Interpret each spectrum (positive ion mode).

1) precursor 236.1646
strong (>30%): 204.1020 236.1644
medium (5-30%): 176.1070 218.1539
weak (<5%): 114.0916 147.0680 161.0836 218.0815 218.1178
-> Best ion formula, uncertain: C14H22NO2+. It comes off at 237 s.

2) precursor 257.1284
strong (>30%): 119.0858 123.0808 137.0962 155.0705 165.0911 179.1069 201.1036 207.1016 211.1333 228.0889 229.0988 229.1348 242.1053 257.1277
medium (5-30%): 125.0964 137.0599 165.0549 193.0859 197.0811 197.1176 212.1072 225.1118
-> Losses from the precursor: CO to 229.1348, C2H4 to 229.0988, CH3NO to 212.1072. Low-mass fragments fit 137.0962 C9H13O+, 125.0964 C8H13O+, 123.0808 C8H11O+, 119.0858 C9H11+. It comes off at 440 s.

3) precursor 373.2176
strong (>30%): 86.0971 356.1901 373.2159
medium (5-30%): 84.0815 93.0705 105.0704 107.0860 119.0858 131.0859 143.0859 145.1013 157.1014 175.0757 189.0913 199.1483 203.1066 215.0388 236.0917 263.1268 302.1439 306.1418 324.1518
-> Low-mass fragments fit 157.1014 C12H13+, 145.1013 C11H13+, 143.0859 C11H11+, 131.0859 C10H11+, 119.0858 C9H11+, 107.0860 C8H11+, 105.0704 C8H9+, 93.0705 C7H9+, 86.0971 C5H12N+, 84.0815 C5H10N+. Commonly read as 86.0971 (leucine or isoleucine immonium), 84.0815 (lysine or pipecolate immonium), though other structures fit. It comes off at 460 s.

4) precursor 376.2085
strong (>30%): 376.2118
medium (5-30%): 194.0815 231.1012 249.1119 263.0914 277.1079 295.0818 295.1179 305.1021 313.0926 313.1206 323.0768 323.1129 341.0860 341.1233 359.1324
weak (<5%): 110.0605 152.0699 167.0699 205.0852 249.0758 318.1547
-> Low-mass fragments fit 110.0605 C6H8NO+. It comes off at 174 s.

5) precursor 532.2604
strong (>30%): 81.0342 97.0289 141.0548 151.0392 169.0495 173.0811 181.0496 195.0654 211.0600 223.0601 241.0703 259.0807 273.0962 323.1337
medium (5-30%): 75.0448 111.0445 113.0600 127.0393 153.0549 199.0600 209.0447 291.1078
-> Ion C21H42NO14+, likely [M+NH4]+ of C21H38O14; structure open. Estimated probability 0.97. It comes off at 226 s.
Assigned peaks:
  75.0448: C3H7O2+
  81.0342: C5H5O+
  97.0289: C5H5O2+
  111.0445: C6H7O2+
  113.0600: C6H9O2+
  127.0393: C6H7O3+
  141.0548: C7H9O3+
  151.0392: C8H7O3+
  153.0549: C8H9O3+
  169.0495: C8H9O4+
  173.0811: C8H13O4+
  181.0496: C9H9O4+
  195.0654: C10H11O4+
  199.0600: C9H11O5+
  209.0447: C10H9O5+
  211.0600: C10H11O5+
  223.0601: C11H11O5+
  291.1078: C12H19O8+

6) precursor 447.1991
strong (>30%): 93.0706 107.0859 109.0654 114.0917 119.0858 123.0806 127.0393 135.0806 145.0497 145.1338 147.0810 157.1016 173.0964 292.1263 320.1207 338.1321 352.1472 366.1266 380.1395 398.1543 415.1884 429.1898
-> Losses from the precursor: H2O to 429.1898. Low-mass fragments fit 157.1016 C12H13+, 145.1338 C7H17N2O+, 135.0806 C9H11O+, 127.0393 C6H7O3+, 123.0806 C8H11O+, 119.0858 C9H11+, 114.0917 C6H12NO+, 109.0654 C7H9O+, 107.0859 C8H11+, 93.0706 C7H9+. It comes off at 438 s.

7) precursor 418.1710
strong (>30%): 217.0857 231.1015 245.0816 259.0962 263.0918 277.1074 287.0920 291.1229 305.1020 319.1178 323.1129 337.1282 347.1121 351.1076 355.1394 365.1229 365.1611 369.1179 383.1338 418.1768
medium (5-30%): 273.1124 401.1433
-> Ion C18H28NO10+, likely [M+NH4]+ of C18H24O10; structure open. It comes off at 244 s.

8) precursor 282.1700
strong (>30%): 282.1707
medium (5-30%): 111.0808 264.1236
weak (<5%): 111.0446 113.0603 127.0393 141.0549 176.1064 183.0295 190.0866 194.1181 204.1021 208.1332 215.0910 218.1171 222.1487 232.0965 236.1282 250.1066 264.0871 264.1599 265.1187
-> Best ion formula, uncertain: C15H24NO4+. It comes off at 184 s.

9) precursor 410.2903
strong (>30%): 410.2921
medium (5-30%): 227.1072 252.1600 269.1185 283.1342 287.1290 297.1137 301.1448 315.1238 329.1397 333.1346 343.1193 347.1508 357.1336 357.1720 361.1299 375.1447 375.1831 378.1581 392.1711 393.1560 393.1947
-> Not annotated. It comes off at 349 s.

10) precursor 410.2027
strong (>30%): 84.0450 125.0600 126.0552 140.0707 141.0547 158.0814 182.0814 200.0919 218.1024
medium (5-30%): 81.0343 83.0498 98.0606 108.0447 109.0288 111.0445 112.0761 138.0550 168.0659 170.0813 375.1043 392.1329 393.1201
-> Formula candidates: C17H32NO10+ (score 0.77, explains 84%). If C17H32NO10+: fragments: 218.1024 C9H16NO5+, 200.0919 C9H14NO4+, 182.0814 C9H12NO3+, 170.0813 C8H12NO3+, 168.0659 C8H10NO3+, 158.0814 C7H12NO3+, 141.0547 C7H9O3+, 125.0600 C7H9O2+, 111.0445 C6H7O2+, 109.0288 C6H5O2+, 83.0498 C5H7O+, 81.0343 C5H5O+. It comes off at 180 s.

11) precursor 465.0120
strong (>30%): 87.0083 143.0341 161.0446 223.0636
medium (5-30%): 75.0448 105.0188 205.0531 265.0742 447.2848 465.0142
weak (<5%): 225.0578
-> Low-mass fragments fit 105.0188 C3H5O4+, 87.0083 C3H3O3+, 75.0448 C3H7O2+. It comes off at 404 s.

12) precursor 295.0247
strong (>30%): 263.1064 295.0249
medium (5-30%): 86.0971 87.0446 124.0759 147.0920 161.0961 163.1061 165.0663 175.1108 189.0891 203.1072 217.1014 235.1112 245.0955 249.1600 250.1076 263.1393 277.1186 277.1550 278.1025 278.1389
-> Low-mass fragments fit 87.0446 C4H7O2+, 86.0971 C5H12N+. Commonly read as 86.0971 (leucine or isoleucine immonium), though other structures fit. It comes off at 225 s.

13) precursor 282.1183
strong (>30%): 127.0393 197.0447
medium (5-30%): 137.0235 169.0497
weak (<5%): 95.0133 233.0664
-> Ion C10H20NO8+, likely [M+NH4]+ of C10H16O8; structure open. Estimated probability 0.89. It comes off at 134 s.
Assigned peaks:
  127.0393: C6H7O3+ loss of C4H13NO5
  137.0235: C7H5O3+ loss of C3H15NO5
  169.0497: C8H9O4+ loss of C2H11NO4
  197.0447: C9H9O5+ loss of CH11NO3

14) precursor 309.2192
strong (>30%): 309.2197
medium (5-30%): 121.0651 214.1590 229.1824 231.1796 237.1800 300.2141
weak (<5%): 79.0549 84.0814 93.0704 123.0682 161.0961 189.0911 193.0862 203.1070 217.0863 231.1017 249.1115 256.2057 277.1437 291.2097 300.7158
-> Losses from the precursor: H2O to 291.2097. Low-mass fragments fit 121.0651 C8H9O+, 93.0704 C7H9+, 84.0814 C5H10N+, 79.0549 C6H7+. It comes off at 441 s.

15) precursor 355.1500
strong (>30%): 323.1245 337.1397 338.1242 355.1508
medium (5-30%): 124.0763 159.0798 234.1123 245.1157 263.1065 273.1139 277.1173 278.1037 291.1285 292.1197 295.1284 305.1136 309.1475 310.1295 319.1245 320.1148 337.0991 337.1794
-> Best ion formula, uncertain: C16H23N2O7+. This ion alone may not settle the call. Estimated probability 0.88. It comes off at 179 s.
Assigned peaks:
  124.0763: C7H10NO+
  278.1037: C14H16NO5+ loss of C2H7NO2
  292.1197: C15H18NO5+ loss of CH5NO2
  305.1136: C15H17N2O5+ loss of CH6O2
  310.1295: C15H20NO6+ loss of CH3NO
  320.1148: C16H18NO6+ loss of H2O + NH3
  323.1245: C15H19N2O6+ loss of CH4O
  337.1397: C16H21N2O6+ loss of H2O
  338.1242: C16H20NO7+ loss of NH3
  355.1508: C16H23N2O7+ (precursor)

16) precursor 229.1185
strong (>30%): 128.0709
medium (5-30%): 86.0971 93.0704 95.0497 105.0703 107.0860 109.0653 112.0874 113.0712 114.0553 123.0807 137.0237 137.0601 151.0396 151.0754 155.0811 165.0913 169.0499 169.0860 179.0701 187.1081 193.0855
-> Best ion formula, uncertain: C10H17N2O4+. Estimated probability 0.87. It comes off at 186 s.
Assigned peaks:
  86.0971: C5H12N+ loss of C5H5NO4
  93.0704: C7H9+ loss of C3H8N2O4
  95.0497: C6H7O+ loss of C4H10N2O3
  105.0703: C8H9+ loss of C2H8N2O4
  107.0860: C8H11+ loss of C2H6N2O4
  109.0653: C7H9O+ loss of C3H8N2O3
  113.0712: C5H9N2O+ loss of C5H8O3
  114.0553: C5H8NO2+ loss of C5H9NO2
  123.0807: C8H11O+ loss of C2H6N2O3
  128.0709: C6H10NO2+ loss of C4H7NO2
  137.0237: C7H5O3+ loss of C3H12N2O
  137.0601: C8H9O2+ loss of C2H8N2O2
  151.0396: C8H7O3+ loss of C2H10N2O
  151.0754: C9H11O2+ loss of CH6N2O2
  169.0499: C8H9O4+ loss of C2H8N2
  169.0860: C9H13O3+ loss of CH4N2O
  187.1081: C8H15N2O3+ loss of C2H2O

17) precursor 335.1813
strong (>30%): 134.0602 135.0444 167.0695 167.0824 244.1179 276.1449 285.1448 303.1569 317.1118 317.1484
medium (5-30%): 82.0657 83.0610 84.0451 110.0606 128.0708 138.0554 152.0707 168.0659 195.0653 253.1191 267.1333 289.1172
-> Losses from the precursor: CH4O to 303.1569, C3H9NO2 to 244.1179. Low-mass fragments fit 167.0824 C8H11N2O2+, 134.0602 C8H8NO+, 128.0708 C6H10NO2+, 110.0606 C6H8NO+, 84.0451 C4H6NO+, 83.0610 C4H7N2+, 82.0657 C5H8N+. Commonly read as 84.0451 (glutamate or glutamine fragment), though other structures fit. It comes off at 117 s.

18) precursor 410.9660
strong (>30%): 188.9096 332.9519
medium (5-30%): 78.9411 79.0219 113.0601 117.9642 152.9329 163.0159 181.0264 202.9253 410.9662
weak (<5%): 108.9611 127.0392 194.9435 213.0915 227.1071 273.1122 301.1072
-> Reads as inorganic or metal-containing ion. This scan alone may not settle the call. Estimated probability 0.78. It comes off at 407 s.

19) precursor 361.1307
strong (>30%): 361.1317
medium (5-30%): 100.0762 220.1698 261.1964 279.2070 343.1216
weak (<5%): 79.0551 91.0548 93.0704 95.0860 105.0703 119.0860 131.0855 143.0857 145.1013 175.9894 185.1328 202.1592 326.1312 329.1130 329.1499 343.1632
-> Losses from the precursor: H2O to 343.1216. Low-mass fragments fit 145.1013 C11H13+, 143.0857 C11H11+, 131.0855 C10H11+, 119.0860 C9H11+, 105.0703 C8H9+, 100.0762 C5H10NO+, 95.0860 C7H11+, 93.0704 C7H9+, 91.0548 C7H7+. Commonly read as 91.0548 (benzyl or tropylium), though other structures fit. It comes off at 267 s.

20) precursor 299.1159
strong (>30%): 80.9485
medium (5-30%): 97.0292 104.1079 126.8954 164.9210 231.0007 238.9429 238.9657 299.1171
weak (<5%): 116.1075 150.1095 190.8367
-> Low-mass fragments fit 104.1079 C5H14NO+, 97.0292 C5H5O2+. It comes off at 35 s.

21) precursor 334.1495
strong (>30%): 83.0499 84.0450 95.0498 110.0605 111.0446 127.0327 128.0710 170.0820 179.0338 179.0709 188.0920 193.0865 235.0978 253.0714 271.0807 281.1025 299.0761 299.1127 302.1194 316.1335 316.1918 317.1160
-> Losses from the precursor: H2O + NH3 to 299.1127, C6H10O4 to 188.0920. Low-mass fragments fit 170.0820 C8H12NO3+, 128.0710 C6H10NO2+, 111.0446 C6H7O2+, 110.0605 C6H8NO+, 95.0498 C6H7O+, 84.0450 C4H6NO+, 83.0499 C5H7O+. Commonly read as 84.0450 (glutamate or glutamine fragment), though other structures fit. It comes off at 123 s.

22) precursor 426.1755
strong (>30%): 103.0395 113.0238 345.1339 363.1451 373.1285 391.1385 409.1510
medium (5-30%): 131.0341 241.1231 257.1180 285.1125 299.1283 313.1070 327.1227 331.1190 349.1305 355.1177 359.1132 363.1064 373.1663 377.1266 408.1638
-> Ion C20H28NO9+, likely [M+NH4]+ of C20H24O9; structure open. Estimated probability 0.94. It comes off at 265 s.
Assigned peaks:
  103.0395: C4H7O3+
  113.0238: C5H5O3+
  131.0341: C5H7O4+
  241.1231: C16H17O2+ loss of C4H11NO7
  257.1180: C16H17O3+ loss of C4H11NO6
  285.1125: C17H17O4+ loss of C3H11NO5
  299.1283: C18H19O4+ loss of C2H9NO5
  331.1190: C18H19O6+ loss of C2H9NO3
  345.1339: C19H21O6+ loss of CH7NO3
  349.1305: C18H21O7+ loss of C2H7NO2
  359.1132: C19H19O7+ loss of CH9NO2
  363.1451: C19H23O7+ loss of CH5NO2
  373.1285: C20H21O7+ loss of 2 H2O + NH3
  409.1510: C20H25O9+ loss of NH3

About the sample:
Source given for the study: environmental samples
Acquired on: Q Exactive
Study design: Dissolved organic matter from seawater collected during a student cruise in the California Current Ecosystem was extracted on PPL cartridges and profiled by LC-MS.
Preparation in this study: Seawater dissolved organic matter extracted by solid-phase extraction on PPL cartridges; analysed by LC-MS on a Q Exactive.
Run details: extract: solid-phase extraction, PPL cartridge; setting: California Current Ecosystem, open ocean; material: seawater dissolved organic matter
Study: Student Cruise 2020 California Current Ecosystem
Tags: DOM, Ocean, CCE
Accession: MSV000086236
